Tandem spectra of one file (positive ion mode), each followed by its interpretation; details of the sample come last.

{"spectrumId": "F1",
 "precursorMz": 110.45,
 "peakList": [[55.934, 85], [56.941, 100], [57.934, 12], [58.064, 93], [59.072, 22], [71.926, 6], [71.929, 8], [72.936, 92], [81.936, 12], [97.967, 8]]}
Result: Likely inorganic or metal-containing ion. A better scan would help confirm this. RT = 1.1 min

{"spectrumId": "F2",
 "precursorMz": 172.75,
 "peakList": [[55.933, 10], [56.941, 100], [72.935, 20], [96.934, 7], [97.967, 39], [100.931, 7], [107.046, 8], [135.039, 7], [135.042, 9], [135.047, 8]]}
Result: Likely inorganic or metal-containing ion. RT = 1.1 min

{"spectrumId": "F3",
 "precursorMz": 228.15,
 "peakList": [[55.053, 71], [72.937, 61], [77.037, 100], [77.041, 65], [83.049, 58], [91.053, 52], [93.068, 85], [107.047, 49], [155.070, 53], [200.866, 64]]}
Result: Likely inorganic or metal-containing ion. A better scan would help confirm this. RT = 1.1 min

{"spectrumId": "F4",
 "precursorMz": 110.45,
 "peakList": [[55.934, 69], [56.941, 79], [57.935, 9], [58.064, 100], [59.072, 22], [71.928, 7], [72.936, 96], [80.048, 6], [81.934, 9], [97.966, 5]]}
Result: Likely inorganic or metal-containing ion. A better scan would help confirm this. RT = 1.1 min

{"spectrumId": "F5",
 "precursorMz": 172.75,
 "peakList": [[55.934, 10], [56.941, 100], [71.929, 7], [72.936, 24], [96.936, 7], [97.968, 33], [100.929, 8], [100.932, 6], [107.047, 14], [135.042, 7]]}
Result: Likely inorganic or metal-containing ion. RT = 1.1 min

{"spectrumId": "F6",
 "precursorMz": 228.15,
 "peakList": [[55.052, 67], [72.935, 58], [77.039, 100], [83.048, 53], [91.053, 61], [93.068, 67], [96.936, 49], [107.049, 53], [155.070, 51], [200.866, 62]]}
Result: Likely inorganic or metal-containing ion. A better scan would help confirm this. RT = 1.1 min

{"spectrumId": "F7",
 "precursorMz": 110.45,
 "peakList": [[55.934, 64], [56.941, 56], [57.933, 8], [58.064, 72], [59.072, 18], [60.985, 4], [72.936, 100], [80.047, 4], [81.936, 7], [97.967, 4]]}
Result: Likely inorganic or metal-containing ion. A better scan would help confirm this. RT = 1.1 min

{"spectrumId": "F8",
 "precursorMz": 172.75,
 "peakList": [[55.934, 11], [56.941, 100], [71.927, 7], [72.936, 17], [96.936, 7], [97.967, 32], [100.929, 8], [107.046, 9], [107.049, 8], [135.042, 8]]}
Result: Likely inorganic or metal-containing ion. RT = 1.1 min

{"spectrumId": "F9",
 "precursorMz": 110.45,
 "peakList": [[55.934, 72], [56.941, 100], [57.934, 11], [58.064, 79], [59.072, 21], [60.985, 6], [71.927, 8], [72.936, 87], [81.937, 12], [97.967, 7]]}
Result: Likely inorganic or metal-containing ion. A better scan would help confirm this. RT = 1.1 min

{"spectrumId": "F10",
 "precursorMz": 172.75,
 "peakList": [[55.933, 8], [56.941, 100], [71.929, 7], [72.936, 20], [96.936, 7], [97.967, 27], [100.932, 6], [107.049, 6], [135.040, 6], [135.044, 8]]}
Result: Likely inorganic or metal-containing ion. RT = 1.1 min

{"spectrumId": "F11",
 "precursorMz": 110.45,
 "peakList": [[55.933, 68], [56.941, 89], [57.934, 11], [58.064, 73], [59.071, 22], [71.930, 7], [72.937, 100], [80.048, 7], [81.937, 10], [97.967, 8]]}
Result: Likely inorganic or metal-containing ion. A better scan would help confirm this. RT = 1.1 min

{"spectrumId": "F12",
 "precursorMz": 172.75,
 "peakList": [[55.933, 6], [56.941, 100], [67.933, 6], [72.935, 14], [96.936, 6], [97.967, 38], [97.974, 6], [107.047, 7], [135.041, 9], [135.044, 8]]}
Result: Likely inorganic or metal-containing ion. RT = 1.1 min

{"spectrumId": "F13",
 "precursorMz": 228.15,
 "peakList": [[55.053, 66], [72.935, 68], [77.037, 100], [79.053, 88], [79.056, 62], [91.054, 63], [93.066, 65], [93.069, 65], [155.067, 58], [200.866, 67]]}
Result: Likely inorganic or metal-containing ion. A better scan would help confirm this. RT = 1.1 min

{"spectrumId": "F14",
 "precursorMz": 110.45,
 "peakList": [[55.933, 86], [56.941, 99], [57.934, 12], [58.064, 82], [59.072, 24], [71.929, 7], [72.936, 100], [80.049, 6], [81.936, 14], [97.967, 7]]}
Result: Likely inorganic or metal-containing ion. A better scan would help confirm this. RT = 1.1 min

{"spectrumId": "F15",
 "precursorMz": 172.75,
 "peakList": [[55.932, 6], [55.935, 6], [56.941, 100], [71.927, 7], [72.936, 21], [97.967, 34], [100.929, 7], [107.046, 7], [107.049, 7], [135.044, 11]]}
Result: Likely inorganic or metal-containing ion. RT = 1.1 min

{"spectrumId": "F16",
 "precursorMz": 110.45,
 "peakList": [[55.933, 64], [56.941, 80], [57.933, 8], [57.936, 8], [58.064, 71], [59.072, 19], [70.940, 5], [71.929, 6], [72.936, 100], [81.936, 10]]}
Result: Likely inorganic or metal-containing ion. A better scan would help confirm this. RT = 1.1 min

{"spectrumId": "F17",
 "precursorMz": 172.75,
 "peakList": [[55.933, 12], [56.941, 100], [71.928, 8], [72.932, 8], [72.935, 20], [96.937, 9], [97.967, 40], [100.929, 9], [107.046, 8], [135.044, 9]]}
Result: Likely inorganic or metal-containing ion. RT = 1.1 min

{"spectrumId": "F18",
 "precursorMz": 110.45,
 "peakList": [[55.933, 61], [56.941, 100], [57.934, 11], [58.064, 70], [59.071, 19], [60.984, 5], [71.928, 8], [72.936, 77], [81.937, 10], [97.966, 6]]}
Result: Likely inorganic or metal-containing ion. A better scan would help confirm this. RT = 1.2 min

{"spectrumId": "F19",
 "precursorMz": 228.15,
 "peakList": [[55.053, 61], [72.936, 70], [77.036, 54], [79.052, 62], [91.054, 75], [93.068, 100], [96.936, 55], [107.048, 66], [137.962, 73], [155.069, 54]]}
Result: Likely inorganic or metal-containing ion. A better scan would help confirm this. RT = 1.2 min

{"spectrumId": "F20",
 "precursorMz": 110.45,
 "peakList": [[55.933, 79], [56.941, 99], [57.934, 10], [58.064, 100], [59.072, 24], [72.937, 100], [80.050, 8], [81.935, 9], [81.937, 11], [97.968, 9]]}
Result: Likely inorganic or metal-containing ion. A better scan would help confirm this. RT = 1.2 min

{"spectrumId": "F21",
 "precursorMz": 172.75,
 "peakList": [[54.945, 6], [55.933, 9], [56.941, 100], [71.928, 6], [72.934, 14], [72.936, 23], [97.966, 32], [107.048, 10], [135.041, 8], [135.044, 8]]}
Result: Likely inorganic or metal-containing ion. RT = 1.2 min

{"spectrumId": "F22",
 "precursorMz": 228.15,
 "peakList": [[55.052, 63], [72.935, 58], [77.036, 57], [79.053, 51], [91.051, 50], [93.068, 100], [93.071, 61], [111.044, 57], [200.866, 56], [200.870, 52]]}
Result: Likely inorganic or metal-containing ion. A better scan would help confirm this. RT = 1.2 min

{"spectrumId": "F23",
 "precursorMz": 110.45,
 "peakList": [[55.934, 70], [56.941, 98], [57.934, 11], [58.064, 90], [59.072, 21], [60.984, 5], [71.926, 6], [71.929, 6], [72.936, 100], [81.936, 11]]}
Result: Likely inorganic or metal-containing ion. A better scan would help confirm this. RT = 1.2 min

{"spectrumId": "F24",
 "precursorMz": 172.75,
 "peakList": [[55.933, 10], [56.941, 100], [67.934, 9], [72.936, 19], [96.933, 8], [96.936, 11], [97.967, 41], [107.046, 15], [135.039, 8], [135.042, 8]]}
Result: Likely inorganic or metal-containing ion. RT = 1.2 min

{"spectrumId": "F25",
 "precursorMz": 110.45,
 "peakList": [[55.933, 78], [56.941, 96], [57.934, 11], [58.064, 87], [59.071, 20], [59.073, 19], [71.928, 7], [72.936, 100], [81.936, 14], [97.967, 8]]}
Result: Likely inorganic or metal-containing ion. A better scan would help confirm this. RT = 1.2 min

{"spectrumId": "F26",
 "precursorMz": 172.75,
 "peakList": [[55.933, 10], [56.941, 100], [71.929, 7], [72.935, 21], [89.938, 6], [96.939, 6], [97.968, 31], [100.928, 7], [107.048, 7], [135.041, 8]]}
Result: Likely inorganic or metal-containing ion. RT = 1.2 min

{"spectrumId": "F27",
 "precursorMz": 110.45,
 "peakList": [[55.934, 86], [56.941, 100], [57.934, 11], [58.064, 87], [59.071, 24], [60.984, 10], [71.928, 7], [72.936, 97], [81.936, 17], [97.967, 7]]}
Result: Likely inorganic or metal-containing ion. A better scan would help confirm this. RT = 1.2 min

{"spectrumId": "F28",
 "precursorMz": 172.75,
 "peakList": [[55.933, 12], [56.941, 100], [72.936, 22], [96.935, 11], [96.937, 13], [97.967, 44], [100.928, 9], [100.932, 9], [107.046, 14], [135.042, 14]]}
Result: Likely inorganic or metal-containing ion. RT = 1.2 min

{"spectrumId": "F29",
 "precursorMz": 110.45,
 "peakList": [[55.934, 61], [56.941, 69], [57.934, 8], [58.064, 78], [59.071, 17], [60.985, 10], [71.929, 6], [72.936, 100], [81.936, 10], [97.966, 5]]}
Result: Likely inorganic or metal-containing ion. A better scan would help confirm this. RT = 1.2 min

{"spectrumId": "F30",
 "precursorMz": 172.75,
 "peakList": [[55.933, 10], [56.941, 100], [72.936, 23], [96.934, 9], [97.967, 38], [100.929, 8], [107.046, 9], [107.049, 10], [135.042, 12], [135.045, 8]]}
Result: Likely inorganic or metal-containing ion. RT = 1.2 min

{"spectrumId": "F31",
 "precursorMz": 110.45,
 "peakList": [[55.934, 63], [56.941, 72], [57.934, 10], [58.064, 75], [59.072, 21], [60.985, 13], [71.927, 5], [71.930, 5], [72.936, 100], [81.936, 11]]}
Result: Likely inorganic or metal-containing ion. A better scan would help confirm this. RT = 1.2 min

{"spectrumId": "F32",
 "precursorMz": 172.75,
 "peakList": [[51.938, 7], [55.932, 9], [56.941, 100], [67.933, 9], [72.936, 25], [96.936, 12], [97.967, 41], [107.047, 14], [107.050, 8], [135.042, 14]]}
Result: Likely inorganic or metal-containing ion. RT = 1.2 min

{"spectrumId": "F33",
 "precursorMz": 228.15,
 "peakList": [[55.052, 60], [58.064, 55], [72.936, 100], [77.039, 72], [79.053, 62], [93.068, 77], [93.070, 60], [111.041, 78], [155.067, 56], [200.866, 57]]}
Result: Likely inorganic or metal-containing ion. A better scan would help confirm this. RT = 1.2 min

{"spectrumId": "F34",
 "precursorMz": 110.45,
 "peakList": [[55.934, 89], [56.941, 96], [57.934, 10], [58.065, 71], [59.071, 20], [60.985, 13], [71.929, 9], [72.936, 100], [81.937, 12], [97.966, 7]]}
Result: Likely inorganic or metal-containing ion. A better scan would help confirm this. RT = 1.2 min

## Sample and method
Source given for the study: Water
Material: river water passive sampler extract
Method: in-house method, reversed-phase LC-HRMS
Keywords: Network
